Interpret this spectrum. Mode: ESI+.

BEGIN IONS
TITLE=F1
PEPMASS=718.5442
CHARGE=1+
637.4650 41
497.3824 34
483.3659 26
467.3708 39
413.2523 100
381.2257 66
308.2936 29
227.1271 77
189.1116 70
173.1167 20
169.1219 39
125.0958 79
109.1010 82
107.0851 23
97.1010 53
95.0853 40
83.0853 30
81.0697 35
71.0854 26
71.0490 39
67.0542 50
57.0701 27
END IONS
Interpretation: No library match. Candidate ion formulas, none certain: C39H76NO10+, score 0.77. Under C39H76NO10+: assigned ions: 637.4650 C37H65O8+, 497.3824 C29H53O6+, 483.3659 C28H51O6+, 467.3708 C28H51O5+, 381.2257 C21H33O6+, 308.2936 C20H38NO+, 227.1271 C12H19O4+, 189.1116 C9H17O4+, 173.1167 C9H17O3+, 169.1219 C10H17O2+, 125.0958 C8H13O+, 109.1010 C8H13+, 107.0851 C8H11+, 97.1010 C7H13+, 95.0853 C7H11+, 83.0853 C6H11+, 81.0697 C6H9+, 71.0854 C5H11+, 71.0490 C4H7O+, 67.0542 C5H7+, 57.0701 C4H9+. RT = 9.8 min

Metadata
Sample origin: Alternaria
MS platform: Q Exactive
Study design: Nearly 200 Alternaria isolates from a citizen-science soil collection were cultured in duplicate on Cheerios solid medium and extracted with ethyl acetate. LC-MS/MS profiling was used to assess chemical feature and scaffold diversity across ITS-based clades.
Time: 3 weeks
Material: fungal culture extract
Extract: ethyl acetate
Method: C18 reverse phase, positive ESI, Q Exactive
Study: Chemical and Genetic Fungal Diversity
Accession: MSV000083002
